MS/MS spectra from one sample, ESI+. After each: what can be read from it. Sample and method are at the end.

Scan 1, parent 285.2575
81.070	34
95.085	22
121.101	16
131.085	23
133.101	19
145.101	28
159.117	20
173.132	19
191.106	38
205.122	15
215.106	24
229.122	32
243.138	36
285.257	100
Tentative composition C21H33+. This ion alone may not settle the call. Observed at 7.5 min.

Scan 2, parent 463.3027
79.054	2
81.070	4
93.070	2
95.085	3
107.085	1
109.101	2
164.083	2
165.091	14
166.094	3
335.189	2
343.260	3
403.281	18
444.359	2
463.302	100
Mass differences fit C2H4O2 to 403.281. By mass alone: 109.101 C8H13+, 95.085 C7H11+, 81.070 C6H9+. Observed at 7.6 min.

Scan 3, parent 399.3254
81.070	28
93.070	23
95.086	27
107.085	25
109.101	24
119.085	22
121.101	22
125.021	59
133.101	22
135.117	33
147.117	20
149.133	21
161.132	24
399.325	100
Ion C27H43O2+, likely [M+H-2H2O]+ of C27H46O4; structure open. Class: Steroids and steroid derivatives. Observed at 8.0 min.
Candidates for C27H46O4 [M+H-2H2O]+, with the chance of each: CCCOC(=O)CCC(C)C1CCC2C3CCC4CC(O)CCC4(C)C3CC(O)C12C, p=0.26; CC(C)OC(=O)CCC(C)C1CCC2C3CCC4CC(O)CCC4(C)C3CC(O)C12C (in silico), p=0.03; not listed, p=0.71

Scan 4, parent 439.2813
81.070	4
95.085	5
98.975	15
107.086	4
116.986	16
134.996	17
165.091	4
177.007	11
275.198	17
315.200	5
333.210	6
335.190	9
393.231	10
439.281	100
By mass alone: 107.086 C8H11+, 95.085 C7H11+, 81.070 C6H9+. Observed at 7.4 min.

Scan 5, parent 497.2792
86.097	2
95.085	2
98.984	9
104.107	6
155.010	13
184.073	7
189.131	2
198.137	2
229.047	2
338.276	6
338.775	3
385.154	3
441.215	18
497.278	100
Mass differences fit C4H8 to 441.215. By mass alone: 104.107 C5H14NO+, 95.085 C7H11+, 86.097 C5H12N+. Commonly read as 104.107 (choline), though other structures fit. Observed at 7.9 min.

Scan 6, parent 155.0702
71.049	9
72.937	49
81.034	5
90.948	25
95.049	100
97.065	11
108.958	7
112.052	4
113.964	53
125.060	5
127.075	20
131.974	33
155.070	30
The ion is C8H11O3+. Some main peaks are unassigned, so the spectrum may be mixed. Observed at 7.7 min.

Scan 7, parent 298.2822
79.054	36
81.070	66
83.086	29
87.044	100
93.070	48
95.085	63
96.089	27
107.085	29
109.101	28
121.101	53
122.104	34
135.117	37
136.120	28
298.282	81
The ion is C19H37O2+. What was isolated is the M+1 isotope of that ion. Observed at 7.4 min.

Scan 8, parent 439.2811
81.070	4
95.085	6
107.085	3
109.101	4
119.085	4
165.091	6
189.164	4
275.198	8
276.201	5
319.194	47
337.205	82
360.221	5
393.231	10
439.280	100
By mass alone: 165.091 C10H13O2+, 95.085 C7H11+, 81.070 C6H9+. Observed at 7.8 min.

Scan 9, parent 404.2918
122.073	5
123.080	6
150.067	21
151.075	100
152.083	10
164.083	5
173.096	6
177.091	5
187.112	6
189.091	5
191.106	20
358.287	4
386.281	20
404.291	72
Formula candidates: C21H43NO4P+ 0.52; C23H38N3O3+ 0.33. Top candidate: [M+H]+ of C21H42NO4P. Mass differences fit H2O to 386.281. By mass alone: 151.075 C9H11O2+, 123.080 C8H11O+. Observed at 7.8 min.

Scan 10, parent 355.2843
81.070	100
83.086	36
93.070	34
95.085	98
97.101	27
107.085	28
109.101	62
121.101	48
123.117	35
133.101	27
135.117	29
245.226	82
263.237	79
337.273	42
Ion C21H39O4+, likely [M+H]+ of C21H38O4; structure open. Observed at 7.8 min.

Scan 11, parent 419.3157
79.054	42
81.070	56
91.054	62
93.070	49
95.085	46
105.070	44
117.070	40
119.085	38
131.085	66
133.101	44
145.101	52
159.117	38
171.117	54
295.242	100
Ion C26H43O4+, likely [M+H]+ of C26H42O4; structure open. Class: Glycerolipids. Observed at 7.5 min.
Candidates for C26H42O4 [M+H]+, with the chance of each: CCC=CCC=CCC=CCC=CCC=CCC=CCC(COCC(O)CO)OC, p=0.51; not listed, p=0.49

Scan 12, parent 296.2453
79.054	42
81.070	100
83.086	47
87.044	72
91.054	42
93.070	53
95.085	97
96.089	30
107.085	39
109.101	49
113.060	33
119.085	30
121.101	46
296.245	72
By mass alone: 95.085 C7H11+, 87.044 C4H7O2+, 81.070 C6H9+. Observed at 7.5 min.

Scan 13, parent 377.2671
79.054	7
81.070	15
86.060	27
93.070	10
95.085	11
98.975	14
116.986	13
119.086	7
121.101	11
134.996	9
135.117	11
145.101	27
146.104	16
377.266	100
Tentative composition C23H37O4+. This ion alone may not settle the call. Observed at 7.6 min.

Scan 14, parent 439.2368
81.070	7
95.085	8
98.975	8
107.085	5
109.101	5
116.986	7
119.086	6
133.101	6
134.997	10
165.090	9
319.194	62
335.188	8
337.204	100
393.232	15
Formula candidates: C21H35N4O4S+ 0.15. Mass differences fit CH2O2 to 393.232. By mass alone: 119.086 C9H11+, 95.085 C7H11+, 81.070 C6H9+. Observed at 7.8 min.

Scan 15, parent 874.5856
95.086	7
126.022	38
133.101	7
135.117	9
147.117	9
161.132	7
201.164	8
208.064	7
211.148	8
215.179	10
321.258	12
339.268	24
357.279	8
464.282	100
Ion C50H84NO9S+, likely [M+H]+ of C50H83NO9S; structure open. Class: Steroids and steroid derivatives. Observed at 8.0 min.
Candidates for C50H83NO9S [M+H]+, with the chance of each: CC(CCC(=O)OC1CCC2(C)C(CCC3C2CC(O)C2(C)C(C(C)CCC(=O)NCCS(=O)(=O)O)CCC32)C1)C1CCC2C3C(O)CC4CC(O)CCC4(C)C3CCC12C, p=0.22; CC(CCC(=O)OC1CCC2(C)C(CCC3C2CC(O)C2(C)C(C(C)CCC(=O)NCCS(=O)(=O)O)CCC32)C1)C1CCC2C3CCC4CC(O)CCC4(C)C3CC(O)C12C (in silico), p=0.12; CC(CCC(=O)OC1CCC2(C)C(C1)CC(O)C1C2CCC2(C)C(C(C)CCC(=O)NCCS(=O)(=O)O)CCC12)C1CCC2C3C(O)CC4CC(O)CCC4(C)C3CCC12C, p=0.09; CC(CCC(=O)OC1CC2CC(O)CCC2(C)C2CCC3(C)C(C(C)CCC(=O)NCCS(=O)(=O)O)CCC3C12)C1CCC2C3C(O)CC4CC(O)CCC4(C)C3CCC12C, p=0.04; not listed, p=0.53

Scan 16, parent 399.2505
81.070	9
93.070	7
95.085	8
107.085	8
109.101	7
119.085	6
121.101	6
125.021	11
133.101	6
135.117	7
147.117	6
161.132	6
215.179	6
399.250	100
Tentative composition C18H40O7P+. This ion alone may not settle the call. Observed at 8.0 min.

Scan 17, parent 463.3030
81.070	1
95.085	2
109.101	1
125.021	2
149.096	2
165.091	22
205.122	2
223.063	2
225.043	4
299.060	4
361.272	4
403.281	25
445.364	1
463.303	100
Formula candidates: C25H44NaO6+ 0.09. Mass differences fit C2H4O2 to 403.281. By mass alone: 149.096 C10H13O+, 109.101 C8H13+, 95.085 C7H11+. Observed at 8.0 min.

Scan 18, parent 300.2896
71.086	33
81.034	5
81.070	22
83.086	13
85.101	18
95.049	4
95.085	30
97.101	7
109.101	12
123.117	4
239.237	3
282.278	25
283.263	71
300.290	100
Main product ions: 283.263 C18H35O2+, 282.278 C18H36NO+, 95.085 C7H11+, 71.086 C5H11+. [M+H]+ of C18H37NO2; probably Palmitoylethanolamide, CCCCCCCCCCCCCCCC(=O)NCCO or a near isomer. Class: Organonitrogen compounds. Observed at 7.4 min.
Candidates for C18H37NO2 [M+H]+, with the chance of each: Palmitoylethanolamide, CCCCCCCCCCCCCCCC(=O)NCCO, p=0.37; 2-aminoethyl hexadecanoate, CCCCCCCCCCCCCCCC(=O)OCCN, p=0.04; not listed, p=0.59

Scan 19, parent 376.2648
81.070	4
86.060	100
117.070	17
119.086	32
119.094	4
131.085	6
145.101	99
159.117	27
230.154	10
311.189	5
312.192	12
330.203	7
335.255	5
Tentative composition C26H34NO+. Observed at 7.7 min.

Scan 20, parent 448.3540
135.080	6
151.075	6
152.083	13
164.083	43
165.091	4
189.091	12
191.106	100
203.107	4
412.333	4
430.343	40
Formula candidates: C24H51NO4P+ 0.36; C26H46N3O3+ 0.24. Mass differences fit H2O to 430.343. By mass alone: 135.080 C9H11O+. Observed at 7.5 min.

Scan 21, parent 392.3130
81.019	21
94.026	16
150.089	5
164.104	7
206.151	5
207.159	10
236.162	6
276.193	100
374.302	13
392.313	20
Ion C22H43NNaO3+, likely [M+Na]+ of C22H43NO3; structure open. Observed at 7.6 min.

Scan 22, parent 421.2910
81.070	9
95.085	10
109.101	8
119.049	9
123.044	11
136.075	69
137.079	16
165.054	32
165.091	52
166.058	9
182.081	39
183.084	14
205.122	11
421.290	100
Formula candidates: C20H41N2O7+ 0.43. By mass alone: 136.075 C8H10NO+, 123.044 C7H7O2+, 95.085 C7H11+. Commonly read as 136.075 (tyrosine immonium), though other structures fit. Observed at 7.6 min.

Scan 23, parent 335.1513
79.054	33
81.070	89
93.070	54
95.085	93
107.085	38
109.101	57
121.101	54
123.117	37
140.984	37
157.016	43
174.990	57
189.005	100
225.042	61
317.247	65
Probably not a sample metabolite as such: nickel adduct ion, NiC18H29O2+. This scan alone may not settle the call. Observed at 7.9 min.

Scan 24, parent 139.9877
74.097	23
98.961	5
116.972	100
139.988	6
Likely inorganic or metal-containing ion. Observed at 7.6 min.

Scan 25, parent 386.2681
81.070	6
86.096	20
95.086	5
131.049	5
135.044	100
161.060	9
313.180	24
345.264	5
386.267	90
Assigned ions: 313.180 C20H25O3+, 135.044 C8H7O2+, 86.096 C5H12N+. [M+H]+ of C24H35NO3; a weak lead is CC(C)CNC(=O)C=CCCCCCCCCC=Cc1ccc2c(c1)OCO2 or something close to it. Class: Benzodioxoles. Observed at 7.9 min.
Candidates for C24H35NO3 [M+H]+, with the chance of each: CC(C)CNC(=O)C=CCCCCCCCCC=Cc1ccc2c(c1)OCO2, p=0.39; not listed, p=0.61

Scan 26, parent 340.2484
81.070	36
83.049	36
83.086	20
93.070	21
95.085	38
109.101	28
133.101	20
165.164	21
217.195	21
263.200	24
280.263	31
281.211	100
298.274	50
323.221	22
Tentative composition C19H34NO4+. This ion alone may not settle the call. Observed at 7.4 min.

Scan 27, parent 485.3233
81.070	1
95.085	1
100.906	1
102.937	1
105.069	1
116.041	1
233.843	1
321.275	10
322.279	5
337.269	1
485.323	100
By mass alone: 105.069 C8H9+, 95.085 C7H11+, 81.070 C6H9+. Observed at 7.8 min.

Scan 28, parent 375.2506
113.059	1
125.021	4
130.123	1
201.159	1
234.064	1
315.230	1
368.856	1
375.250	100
Tentative composition C21H36NaO4+. Observed at 8.0 min.

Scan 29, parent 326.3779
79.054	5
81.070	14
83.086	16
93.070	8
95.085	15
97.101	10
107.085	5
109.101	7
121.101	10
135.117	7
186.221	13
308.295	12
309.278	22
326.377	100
Tentative composition C22H48N+. This scan alone may not settle the call. Observed at 7.8 min.

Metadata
The study covers: Homo sapiens, Solanum lycopersicum
MS platform: Q Exactive
Study design: Benchmark dataset of mixtures of four extracts (human serum reference material, two human fecal samples, tomato seedling) combined at defined ratios. Runs were acquired on a Q Exactive under three chromatographic conditions to test ordination methods on gradients of sample proportions.
This injection: material: mixture of extracts; extract: 70/30 methanol/water, SPE; group: mixture percent fecal 1_fecal 2_tomato_serum: 75_0_0_25; method: C18-RTshift chromatography, positive mode, Q Exactive
Dataset: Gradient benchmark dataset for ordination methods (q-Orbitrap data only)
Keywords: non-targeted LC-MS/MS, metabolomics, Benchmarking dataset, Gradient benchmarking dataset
